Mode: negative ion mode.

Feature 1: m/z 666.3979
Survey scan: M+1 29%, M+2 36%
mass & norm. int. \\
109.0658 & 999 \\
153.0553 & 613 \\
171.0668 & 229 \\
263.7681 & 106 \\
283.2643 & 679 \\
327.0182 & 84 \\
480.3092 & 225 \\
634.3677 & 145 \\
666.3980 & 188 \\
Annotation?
Formula candidates: C32H61NO11P- (score 0.82, explains 85%). The first would be C32H62NO11P as [M-H]-. Under C32H61NO11P-: peaks explained: 480.3092 C23H47NO7P-, 283.2643 C18H35O2-, 171.0668 C8H11O4-, 153.0553 C8H9O3-, 109.0658 C7H9O-. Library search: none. Observed at 244 s. Energy setting: 30.

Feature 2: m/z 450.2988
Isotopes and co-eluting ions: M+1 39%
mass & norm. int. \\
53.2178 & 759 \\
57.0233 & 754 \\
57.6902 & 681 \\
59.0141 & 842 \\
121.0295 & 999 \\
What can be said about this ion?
Ion formula C22H45NO6P-; adduct and structure open. A better scan would help confirm this. Observed at 244 s. Energy setting: 30.

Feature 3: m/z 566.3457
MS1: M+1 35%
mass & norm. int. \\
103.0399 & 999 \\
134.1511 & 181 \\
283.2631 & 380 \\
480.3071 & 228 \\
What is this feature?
Tentative composition C27H53NO9P-. Class: Glycerophospholipids. (p = 0.66). Observed at 245 s. Energy setting: 30.
Peak formulas, by exact mass: m/z 103.0399 C4H7O3-

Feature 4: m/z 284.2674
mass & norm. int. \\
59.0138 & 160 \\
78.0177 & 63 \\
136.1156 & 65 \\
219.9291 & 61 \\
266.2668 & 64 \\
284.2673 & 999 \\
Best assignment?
Tentative composition C18H35O2-. The selected precursor is its M+1 isotope peak. Observed at 245 s. Energy setting: 30.

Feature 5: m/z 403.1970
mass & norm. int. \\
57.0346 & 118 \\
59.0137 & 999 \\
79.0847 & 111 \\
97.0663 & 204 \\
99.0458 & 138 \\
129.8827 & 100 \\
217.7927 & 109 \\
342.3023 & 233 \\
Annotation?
Ion formula C19H31O9-; adduct and structure open. A better scan would help confirm this. (p = 0.98) The spectrum may be mixed. Observed at 245 s. Energy setting: 30.
Peak formulas, by exact mass: m/z 57.0346 C3H5O- | m/z 59.0137 C2H3O2- | m/z 97.0663 C6H9O- | m/z 99.0458 C5H7O2-

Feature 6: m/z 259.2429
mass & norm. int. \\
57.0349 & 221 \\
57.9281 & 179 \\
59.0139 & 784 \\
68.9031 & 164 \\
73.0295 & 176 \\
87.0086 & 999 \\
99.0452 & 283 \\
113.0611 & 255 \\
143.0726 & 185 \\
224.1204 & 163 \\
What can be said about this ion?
Ion formula C19H31-; adduct and structure open. May be an in-source fragment. Some main peaks are unassigned, so the spectrum may be mixed. The spectrum may be mixed. Observed at 246 s. Energy setting: 30.

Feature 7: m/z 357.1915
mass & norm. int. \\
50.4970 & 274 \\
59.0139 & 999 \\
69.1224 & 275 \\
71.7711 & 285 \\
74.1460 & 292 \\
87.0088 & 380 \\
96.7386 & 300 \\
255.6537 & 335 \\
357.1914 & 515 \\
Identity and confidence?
Ion formula C18H29O7-; adduct and structure open. The spectrum may be mixed. Observed at 246 s. Energy setting: 30.

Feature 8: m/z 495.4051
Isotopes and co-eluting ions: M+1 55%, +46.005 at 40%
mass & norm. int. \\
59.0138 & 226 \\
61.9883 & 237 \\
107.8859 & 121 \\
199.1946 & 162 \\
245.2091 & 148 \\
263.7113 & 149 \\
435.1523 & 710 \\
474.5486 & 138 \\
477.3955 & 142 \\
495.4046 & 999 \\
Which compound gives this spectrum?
Precursor loses H2O to 477.3955. No confident formula. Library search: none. Observed at 246 s. Energy setting: 30.

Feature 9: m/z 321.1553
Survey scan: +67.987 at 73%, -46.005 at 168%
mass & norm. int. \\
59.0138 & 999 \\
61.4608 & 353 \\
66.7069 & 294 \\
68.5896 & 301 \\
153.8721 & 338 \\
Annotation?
Tentative composition C14H25O8-. A better scan would help confirm this. Some main peaks are unassigned, so the spectrum may be mixed. Observed at 246 s. Energy setting: 30.

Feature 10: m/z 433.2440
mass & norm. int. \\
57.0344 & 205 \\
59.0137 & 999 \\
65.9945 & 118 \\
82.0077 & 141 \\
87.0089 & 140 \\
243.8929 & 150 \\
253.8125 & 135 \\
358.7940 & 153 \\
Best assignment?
[M-H]- of C21H38O9; a weak lead is COCC1OC(OC(CCCCCC(C)=O)CCCCCC(=O)O)C(O)C(O)C1O or something close to it. A better scan would help confirm this. (p = 0.64) The spectrum may be mixed. Observed at 246 s. Energy setting: 30.
Peak formulas, by exact mass: m/z 57.0344 C3H5O- | m/z 59.0137 C2H3O2- | m/z 87.0089 C3H3O3-
Candidates for C21H38O9 [M-H]-, with the chance of each: COCC1OC(OC(CCCCCC(C)=O)CCCCCC(=O)O)C(O)C(O)C1O (23%) | other (77%)

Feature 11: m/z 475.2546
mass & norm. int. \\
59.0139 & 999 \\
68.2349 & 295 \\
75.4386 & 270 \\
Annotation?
Ion formula C23H39O10-; adduct and structure open. Another ion of the same compound would help confirm this. (p = 0.96) The spectrum may be mixed. Observed at 246 s. Energy setting: 30.
Peak formulas, by exact mass: m/z 59.0139 C2H3O2-

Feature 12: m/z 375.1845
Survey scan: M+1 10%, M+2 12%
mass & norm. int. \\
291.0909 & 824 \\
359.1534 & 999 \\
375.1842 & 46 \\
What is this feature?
Formula candidates: C18H31O6S- (score 0.20, explains 89%). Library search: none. Observed at 246 s. Energy setting: 30.

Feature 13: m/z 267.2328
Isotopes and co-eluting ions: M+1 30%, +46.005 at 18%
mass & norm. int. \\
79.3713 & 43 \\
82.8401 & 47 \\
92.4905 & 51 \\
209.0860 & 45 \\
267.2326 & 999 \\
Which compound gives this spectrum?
Ion formula C17H31O2-; adduct and structure open. A better scan would help confirm this. Observed at 246 s. Energy setting: 30.

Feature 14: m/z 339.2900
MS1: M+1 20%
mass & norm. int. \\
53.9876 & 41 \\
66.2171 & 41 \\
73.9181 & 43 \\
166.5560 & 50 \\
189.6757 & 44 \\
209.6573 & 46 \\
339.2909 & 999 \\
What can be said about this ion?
Tentative composition C21H39O3-. A better scan would help confirm this. Observed at 246 s. Energy setting: 30.

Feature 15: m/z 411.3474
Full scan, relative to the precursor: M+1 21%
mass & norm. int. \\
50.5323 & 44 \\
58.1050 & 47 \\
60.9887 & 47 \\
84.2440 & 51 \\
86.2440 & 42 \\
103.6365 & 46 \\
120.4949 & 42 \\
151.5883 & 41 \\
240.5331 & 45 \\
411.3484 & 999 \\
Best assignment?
Ion formula C25H47O4-; adduct and structure open. A better scan would help confirm this. Observed at 247 s. Energy setting: 30.

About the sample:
Species: Caenorhabditis elegans
Instrument: Thermo Orbitrap ID-X Tribrid
Sample: time: day 1 adult; genotype: osm-8(dr170) ptr-23(dr180) double mutant; medium: NGM plates with OP50, 51 mM NaCl; method: negative mode lipidomics, C18; material: whole worms (day 1 adults); sample source: C.Elegans tissue
Dataset: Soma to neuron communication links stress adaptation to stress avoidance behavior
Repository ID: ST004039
